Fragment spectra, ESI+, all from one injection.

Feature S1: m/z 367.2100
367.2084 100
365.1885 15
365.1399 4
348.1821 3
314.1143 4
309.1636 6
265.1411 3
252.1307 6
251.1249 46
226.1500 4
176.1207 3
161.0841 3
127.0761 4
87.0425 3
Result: Tentative composition C18H32NaO6+. This scan alone may not settle the call. RT = 3.4 min.
Peak formulas, by exact mass: 367.2084 precursor; 265.1411 C13H22NaO4+ (C5H10O2 lost); 251.1249 C12H20NaO4+ (C6H12O2 lost); 127.0761 C7H11O2+

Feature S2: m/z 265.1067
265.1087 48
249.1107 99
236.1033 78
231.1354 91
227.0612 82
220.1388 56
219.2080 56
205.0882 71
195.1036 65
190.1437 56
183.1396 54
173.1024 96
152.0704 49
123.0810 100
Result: Ion formula C14H17O5+; adduct and structure open. This scan alone may not settle the call. RT = 3.1 min

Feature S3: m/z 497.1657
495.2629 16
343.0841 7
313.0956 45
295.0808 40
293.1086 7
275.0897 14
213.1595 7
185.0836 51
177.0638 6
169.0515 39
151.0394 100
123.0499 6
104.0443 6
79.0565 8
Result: Ion formula C23H29O12+; adduct and structure open. This scan alone may not settle the call. RT = 3.3 min

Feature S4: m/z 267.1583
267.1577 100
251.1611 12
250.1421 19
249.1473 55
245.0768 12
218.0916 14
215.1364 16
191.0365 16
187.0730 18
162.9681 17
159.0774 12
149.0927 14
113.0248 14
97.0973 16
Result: Tentative composition C15H23O4+. RT = 3.1 min

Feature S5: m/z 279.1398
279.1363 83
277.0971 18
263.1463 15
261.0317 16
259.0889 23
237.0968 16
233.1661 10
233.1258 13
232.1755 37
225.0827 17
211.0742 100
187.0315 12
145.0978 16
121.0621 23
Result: Tentative composition C19H19O2+. This scan alone may not settle the call. RT = 3.4 min

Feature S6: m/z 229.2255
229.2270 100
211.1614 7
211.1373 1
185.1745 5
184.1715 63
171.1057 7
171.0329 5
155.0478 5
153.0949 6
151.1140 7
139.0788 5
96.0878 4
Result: Tentatively N-[3-(dimethylamino)propyl]octanamide, CCCCCCCC(=O)NCCCN(C)C (C13H28N2O, [M+H]+). This scan alone may not settle the call. RT = 3.4 min.
Possible structures for C13H28N2O [M+H]+ (probability): N-[3-(dimethylamino)propyl]octanamide, CCCCCCCC(=O)NCCCN(C)C: 0.66; none of these: 0.34
Peak formulas, by exact mass: 229.2270 precursor; 184.1715 C11H22NO+ (C2H7N lost)

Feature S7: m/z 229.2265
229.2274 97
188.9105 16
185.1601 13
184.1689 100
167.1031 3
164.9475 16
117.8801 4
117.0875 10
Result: Likely formula C13H28N2O ([M+H]+, ion C13H29N2O+). Class: Fatty Acyls. This scan alone may not settle the call. RT = 3.4 min.
Possible structures for C13H28N2O [M+H]+ (probability): N-[3-(dimethylamino)propyl]octanamide, CCCCCCCC(=O)NCCCN(C)C: 0.25; N-[2-(dimethylamino)ethyl]nonanamide, CCCCCCCCC(=O)NCCN(C)C: 0.20; none of these: 0.55
Peak formulas, by exact mass: 229.2274 precursor; 184.1689 C11H22NO+ (C2H7N lost)

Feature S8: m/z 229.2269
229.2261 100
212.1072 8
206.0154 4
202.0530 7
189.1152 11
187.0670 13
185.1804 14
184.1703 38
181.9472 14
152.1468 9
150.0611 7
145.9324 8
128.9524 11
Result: Ion formula C13H29N2O+; adduct and structure open. This scan alone may not settle the call. RT = 3.3 min

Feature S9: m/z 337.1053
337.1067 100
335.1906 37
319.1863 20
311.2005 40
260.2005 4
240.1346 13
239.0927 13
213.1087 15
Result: Ion formula C18H18NaO5+; adduct and structure open. Another ion of the same compound would help confirm this. RT = 3.2 min

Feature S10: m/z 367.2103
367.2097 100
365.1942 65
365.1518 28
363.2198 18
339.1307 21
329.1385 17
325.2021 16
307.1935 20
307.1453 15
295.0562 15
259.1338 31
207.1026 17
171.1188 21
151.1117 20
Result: Tentative composition C18H32NaO6+. This scan alone may not settle the call. RT = 3.2 min

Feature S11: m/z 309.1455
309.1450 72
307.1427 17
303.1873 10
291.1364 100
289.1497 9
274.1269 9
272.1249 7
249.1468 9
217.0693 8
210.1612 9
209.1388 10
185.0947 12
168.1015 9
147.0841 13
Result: Likely formula C15H20N2O5 ([M+H]+, ion C15H21N2O5+). This scan alone may not settle the call. RT = 3.2 min.
Peak formulas, by exact mass: 291.1364 C15H19N2O4+ (H2O lost); 168.1015 C9H14NO2+ (C6H7NO3 lost)

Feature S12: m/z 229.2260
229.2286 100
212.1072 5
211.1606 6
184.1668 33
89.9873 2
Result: Tentative composition C13H29N2O+. This scan alone may not settle the call. RT = 3.4 min

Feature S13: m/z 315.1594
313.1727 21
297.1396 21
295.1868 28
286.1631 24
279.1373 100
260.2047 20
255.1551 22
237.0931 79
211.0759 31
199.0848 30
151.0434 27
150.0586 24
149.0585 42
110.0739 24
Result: No confident match or formula. RT = 3.3 min

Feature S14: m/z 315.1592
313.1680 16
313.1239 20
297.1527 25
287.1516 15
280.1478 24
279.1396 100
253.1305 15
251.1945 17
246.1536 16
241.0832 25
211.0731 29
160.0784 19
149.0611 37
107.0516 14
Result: Likely formula C19H22O4 ([M+H]+, ion C19H23O4+). Much of the strong signal is not assigned to this ion. RT = 3.4 min

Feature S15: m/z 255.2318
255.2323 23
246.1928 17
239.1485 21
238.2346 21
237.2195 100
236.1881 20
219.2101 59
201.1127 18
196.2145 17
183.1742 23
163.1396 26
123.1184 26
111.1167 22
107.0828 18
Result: Likely formula C16H30O2 ([M+H]+, ion C16H31O2+). RT = 3.2 min

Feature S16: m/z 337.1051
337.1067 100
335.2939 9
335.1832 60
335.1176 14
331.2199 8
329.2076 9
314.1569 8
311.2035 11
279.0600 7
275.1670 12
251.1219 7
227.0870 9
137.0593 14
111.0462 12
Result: Tentative composition C18H18NaO5+. Another ion of the same compound would help confirm this. RT = 3.4 min

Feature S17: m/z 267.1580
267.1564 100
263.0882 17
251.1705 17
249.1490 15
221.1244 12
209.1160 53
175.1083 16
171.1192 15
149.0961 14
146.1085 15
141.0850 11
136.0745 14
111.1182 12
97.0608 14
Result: Precursor loses H2O to 249.1490. By mass alone: 111.1182 C8H15+. RT = 3.1 min

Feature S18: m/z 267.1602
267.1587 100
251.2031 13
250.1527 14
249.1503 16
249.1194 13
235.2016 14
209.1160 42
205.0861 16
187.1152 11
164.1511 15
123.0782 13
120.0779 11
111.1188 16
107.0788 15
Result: Ion formula C15H23O4+; adduct and structure open. This scan alone may not settle the call. RT = 3.2 min

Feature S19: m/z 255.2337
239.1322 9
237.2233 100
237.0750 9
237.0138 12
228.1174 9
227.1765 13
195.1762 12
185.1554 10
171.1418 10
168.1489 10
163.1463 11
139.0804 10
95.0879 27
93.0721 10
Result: Likely formula C16H30O2 ([M+H]+, ion C16H31O2+). This scan alone may not settle the call. RT = 3.3 min.
Peak formulas, by exact mass: 237.2233 C16H29O+ (H2O lost); 195.1762 C13H23O+ (C3H8O lost); 185.1554 C11H21O2+ (C5H10 lost)

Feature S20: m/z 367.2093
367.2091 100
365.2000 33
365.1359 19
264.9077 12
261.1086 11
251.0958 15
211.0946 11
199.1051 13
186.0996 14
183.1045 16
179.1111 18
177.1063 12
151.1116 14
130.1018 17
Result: Tentative composition C18H32NaO6+. This scan alone may not settle the call. Much of the strong signal is not assigned to this ion. RT = 3.1 min

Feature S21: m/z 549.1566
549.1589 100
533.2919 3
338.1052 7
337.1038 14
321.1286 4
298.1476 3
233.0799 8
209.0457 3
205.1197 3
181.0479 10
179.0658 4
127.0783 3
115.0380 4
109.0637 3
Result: Tentative composition C24H30NaO13+. This scan alone may not settle the call. RT = 3.3 min.
Peak formulas, by exact mass: 549.1589 precursor; 337.1038 C18H18NaO5+; 209.0457 C10H9O5+; 205.1197 C11H18NaO2+; 181.0479 C7H10NaO4+; 109.0637 C5H10NaO+

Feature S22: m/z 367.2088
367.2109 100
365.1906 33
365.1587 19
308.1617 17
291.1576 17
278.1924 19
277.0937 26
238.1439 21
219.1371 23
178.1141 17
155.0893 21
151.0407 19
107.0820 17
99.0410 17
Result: Tentative composition C18H32NaO6+. This scan alone may not settle the call. RT = 3.5 min

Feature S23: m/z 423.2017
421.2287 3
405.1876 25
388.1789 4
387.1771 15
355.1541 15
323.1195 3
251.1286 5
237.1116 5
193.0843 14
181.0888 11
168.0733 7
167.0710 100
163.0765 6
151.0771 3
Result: Likely formula C22H30O8 ([M+H]+, ion C22H31O8+). This scan alone may not settle the call. RT = 3.0 min.
Possible structures for C22H30O8 [M+H]+ (probability): 5,5'-Dimethoxysecoisolariciresinol, COc1cc(CC(CO)C(CO)Cc2cc(OC)c(O)c(OC)c2)cc(OC)c1O: 0.26; 1,4-bis(3,4,5-trimethoxyphenyl)butane-1,4-diol, COc1cc(C(O)CCC(O)c2cc(OC)c(OC)c(OC)c2)cc(OC)c1OC: 0.06; none of these: 0.68
Peak formulas, by exact mass: 355.1541 C21H23O5+ (CH8O3 lost); 251.1286 C14H19O4+ (C8H12O4 lost); 237.1116 C13H17O4+ (C9H14O4 lost); 167.0710 C9H11O3+; 163.0765 C10H11O2+

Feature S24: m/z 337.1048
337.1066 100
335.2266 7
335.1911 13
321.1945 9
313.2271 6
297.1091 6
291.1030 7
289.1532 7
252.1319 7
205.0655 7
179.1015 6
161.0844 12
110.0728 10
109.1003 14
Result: Tentative composition C18H18NaO5+. Another ion of the same compound would help confirm this. RT = 3.5 min

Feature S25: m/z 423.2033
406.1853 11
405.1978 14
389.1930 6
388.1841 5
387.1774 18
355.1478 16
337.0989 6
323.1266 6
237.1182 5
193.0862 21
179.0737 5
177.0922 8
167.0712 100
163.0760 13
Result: Tentative composition C22H31O8+. RT = 3.0 min.
Possible structures for C22H30O8 [M+H]+ (probability): 5,5'-Dimethoxysecoisolariciresinol, COc1cc(CC(CO)C(CO)Cc2cc(OC)c(O)c(OC)c2)cc(OC)c1O: 0.38; none of these: 0.62
Peak formulas, by exact mass: 323.1266 C20H19O4+ (C2H12O4 lost); 193.0862 C11H13O3+; 177.0922 C11H13O2+; 167.0712 C9H11O3+; 163.0760 C10H11O2+

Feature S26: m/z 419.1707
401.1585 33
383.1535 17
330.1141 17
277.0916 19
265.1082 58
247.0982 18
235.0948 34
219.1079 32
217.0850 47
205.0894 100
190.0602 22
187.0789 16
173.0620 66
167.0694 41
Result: Tentative composition C22H27O8+. Much of the strong signal is not assigned to this ion. RT = 3.0 min

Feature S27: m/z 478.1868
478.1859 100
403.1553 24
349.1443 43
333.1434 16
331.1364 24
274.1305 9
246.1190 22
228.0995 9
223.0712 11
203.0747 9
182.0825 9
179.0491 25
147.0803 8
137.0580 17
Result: Precursor loses C2H5NO2 to 403.1553, C5H7NO3 to 349.1443. RT = 3.0 min

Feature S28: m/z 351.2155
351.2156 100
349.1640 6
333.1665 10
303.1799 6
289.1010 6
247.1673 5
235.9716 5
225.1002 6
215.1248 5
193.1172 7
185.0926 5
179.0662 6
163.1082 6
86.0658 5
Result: Tentative composition C20H31O5+. This scan alone may not settle the call. RT = 3.5 min

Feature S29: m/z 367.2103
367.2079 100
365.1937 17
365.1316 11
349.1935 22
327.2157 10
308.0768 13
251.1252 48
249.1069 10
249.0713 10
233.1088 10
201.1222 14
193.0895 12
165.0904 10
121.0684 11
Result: Tentative composition C18H32NaO6+. This scan alone may not settle the call. RT = 3.3 min

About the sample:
Source: Homo sapiens
Acquired on: maXis
Preparation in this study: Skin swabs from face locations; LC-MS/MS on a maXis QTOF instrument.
This injection: material: facial skin swab; treatment: Colgate facial cleanser; time: day 14, 0 hours after use
Study: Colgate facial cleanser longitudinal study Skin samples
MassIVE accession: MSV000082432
